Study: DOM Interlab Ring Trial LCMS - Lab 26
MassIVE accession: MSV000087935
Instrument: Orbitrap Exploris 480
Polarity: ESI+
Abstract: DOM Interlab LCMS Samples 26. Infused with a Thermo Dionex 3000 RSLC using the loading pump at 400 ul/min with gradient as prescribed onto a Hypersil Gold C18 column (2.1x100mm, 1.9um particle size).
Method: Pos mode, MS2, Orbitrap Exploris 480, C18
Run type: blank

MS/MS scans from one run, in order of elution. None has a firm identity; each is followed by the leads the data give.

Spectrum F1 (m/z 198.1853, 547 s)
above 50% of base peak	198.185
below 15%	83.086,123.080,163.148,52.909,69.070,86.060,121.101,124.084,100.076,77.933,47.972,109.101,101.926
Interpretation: Ion C12H24NO+, likely [M+H]+ of C12H23NO; structure open. Estimated probability 0.85.
Structure candidates for C12H23NO [M+H]+, most likely first: 34% Azacyclotridecan-2-one, O=C1CCCCCCCCCCCN1; 66% none of these
Fragment ions: 69.070 C5H9+ (loss of C7H15NO); 83.086 C6H11+ (loss of C6H13NO); 86.060 C4H8NO+ (loss of C8H16); 100.076 C5H10NO+ (loss of C7H14); 109.101 C8H13+ (loss of C4H11NO); 121.101 C9H13+ (loss of C3H11NO); 163.148 C12H19+ (loss of H2O + NH3); 198.185 C12H24NO+ precursor

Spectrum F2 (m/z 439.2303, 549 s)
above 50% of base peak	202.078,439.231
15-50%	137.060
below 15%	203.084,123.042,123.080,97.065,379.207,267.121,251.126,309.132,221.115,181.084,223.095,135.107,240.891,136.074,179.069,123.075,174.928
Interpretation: Best ion formula, uncertain: C21H36NaO8+. Estimated probability 0.75.
Fragment ions: 97.065 C6H9O+; 123.042 C5H8NaO2+; 137.060 C8H9O2+; 439.231 C21H36NaO8+ precursor

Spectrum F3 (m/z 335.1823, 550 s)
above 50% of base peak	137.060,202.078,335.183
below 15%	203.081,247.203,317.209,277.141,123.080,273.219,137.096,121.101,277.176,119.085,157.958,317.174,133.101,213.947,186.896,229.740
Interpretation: Best ion formula, uncertain: C17H28NaO5+. Another ion of the same compound would help confirm this. Estimated probability 0.60.
Fragment ions: 137.060 C8H9O2+ (loss of C9H19NaO3); 247.203 C15H28NaO+ (loss of C2O4); 277.141 C14H22NaO4+ (loss of C3H6O); 335.183 C17H28NaO5+ precursor

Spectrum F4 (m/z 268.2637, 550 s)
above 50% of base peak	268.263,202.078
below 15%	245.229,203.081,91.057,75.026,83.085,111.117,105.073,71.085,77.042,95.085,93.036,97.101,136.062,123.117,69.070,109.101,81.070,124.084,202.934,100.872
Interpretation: Best ion formula, uncertain: C17H34NO+. Another ion of the same compound would help confirm this.

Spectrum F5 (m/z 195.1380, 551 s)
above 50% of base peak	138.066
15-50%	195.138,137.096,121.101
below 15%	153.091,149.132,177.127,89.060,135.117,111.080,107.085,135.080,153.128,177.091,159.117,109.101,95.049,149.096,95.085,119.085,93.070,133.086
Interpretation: Ion C12H19O2+, likely [M+H]+ of C12H18O2; structure open. Estimated probability 0.87.
Fragment ions: 93.070 C7H9+ (loss of C5H10O2); 95.049 C6H7O+ (loss of C6H12O); 95.085 C7H11+ (loss of C5H8O2); 107.085 C8H11+ (loss of C4H8O2); 109.101 C8H13+ (loss of C4H6O2); 111.080 C7H11O+ (loss of C5H8O); 119.085 C9H11+ (loss of C3H8O2); 121.101 C9H13+ (loss of C3H6O2); 135.080 C9H11O+ (loss of C3H8O); 135.117 C10H15+ (loss of C2H4O2); 137.096 C9H13O+ (loss of C3H6O); 149.096 C10H13O+ (loss of C2H6O); 149.132 C11H17+ (loss of CH2O2); 153.091 C9H13O2+ (loss of C3H6); 153.128 C10H17O+ (loss of C2H2O); 159.117 C12H15+ (loss of 2 H2O); 177.127 C12H17O+ (loss of H2O); 195.138 C12H19O2+ precursor

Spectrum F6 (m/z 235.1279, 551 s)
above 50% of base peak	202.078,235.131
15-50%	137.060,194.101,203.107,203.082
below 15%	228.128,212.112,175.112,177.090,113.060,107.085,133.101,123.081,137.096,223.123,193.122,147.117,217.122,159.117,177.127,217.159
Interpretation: Low-mass fragments fit 159.117 C12H15+, 133.101 C10H13+, 113.060 C6H9O2+, 107.085 C8H11+. No formula scored well. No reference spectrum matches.

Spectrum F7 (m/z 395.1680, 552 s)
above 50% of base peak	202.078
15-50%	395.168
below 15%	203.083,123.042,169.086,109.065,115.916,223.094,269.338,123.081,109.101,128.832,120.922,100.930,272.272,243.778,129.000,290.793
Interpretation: Candidate ion formulas, none certain: C18H28NaO8+ (score 0.44, explains 58%). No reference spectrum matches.

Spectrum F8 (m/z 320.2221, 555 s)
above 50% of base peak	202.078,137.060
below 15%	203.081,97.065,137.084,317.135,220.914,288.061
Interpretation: Best ion formula, uncertain: C19H30NO3+. Some main peaks are unassigned, so the spectrum may be mixed.
